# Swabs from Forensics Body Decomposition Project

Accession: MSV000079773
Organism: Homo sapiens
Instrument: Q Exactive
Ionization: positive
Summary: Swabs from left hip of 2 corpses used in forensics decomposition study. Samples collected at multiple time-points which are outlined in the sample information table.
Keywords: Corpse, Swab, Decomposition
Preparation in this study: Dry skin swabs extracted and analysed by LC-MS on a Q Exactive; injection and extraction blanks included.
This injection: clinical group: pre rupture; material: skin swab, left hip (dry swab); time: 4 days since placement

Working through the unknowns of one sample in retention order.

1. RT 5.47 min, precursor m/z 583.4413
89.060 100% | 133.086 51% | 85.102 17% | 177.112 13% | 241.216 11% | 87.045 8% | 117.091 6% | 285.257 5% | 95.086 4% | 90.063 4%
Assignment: [M+H]+ of C30H62O10; probably Polidocanol, CCCCCCCCCCCCOCCOCCOCCOCCOCCOCCOCCOCCOCCO or a near isomer. This scan alone may not settle the call.
Fragment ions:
85.102 C6H13+
87.045 C4H7O2+
89.060 C4H9O2+
95.086 C7H11+
117.091 C6H13O2+
241.216 C15H29O2+
285.257 C21H33+
Candidates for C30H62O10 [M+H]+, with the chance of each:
Polidocanol, CCCCCCCCCCCCOCCOCCOCCOCCOCCOCCOCCOCCOCCO, p=72%
other, p=28%

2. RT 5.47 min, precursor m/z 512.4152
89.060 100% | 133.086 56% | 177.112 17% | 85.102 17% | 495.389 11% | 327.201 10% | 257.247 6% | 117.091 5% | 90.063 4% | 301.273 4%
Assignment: [M+NH4]+ of C26H54O8; probably Dodecylheptaglycol, CCCCCCCCCCCCOCCOCCOCCOCCOCCOCCOCCO or a near isomer.
Fragment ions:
85.102 C6H13+
89.060 C4H9O2+
117.091 C6H13O2+
257.247 C16H33O2+
327.201 C14H31O8+ (loss of C12H27N)
495.389 C26H55O8+ (loss of NH3)
Candidates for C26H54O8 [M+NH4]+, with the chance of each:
Dodecylheptaglycol, CCCCCCCCCCCCOCCOCCOCCOCCOCCOCCOCCO, p=70%
other, p=30%

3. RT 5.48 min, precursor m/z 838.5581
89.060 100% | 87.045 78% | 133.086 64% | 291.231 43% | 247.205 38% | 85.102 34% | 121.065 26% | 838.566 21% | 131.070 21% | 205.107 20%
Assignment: Ion formula probably C42H80NO15+.
Fragment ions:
85.102 C6H13+
87.045 C4H7O2+
89.060 C4H9O2+
121.065 C8H9O+
131.070 C6H11O3+
205.107 C9H17O5+
247.205 C17H27O+
291.231 C19H31O2+
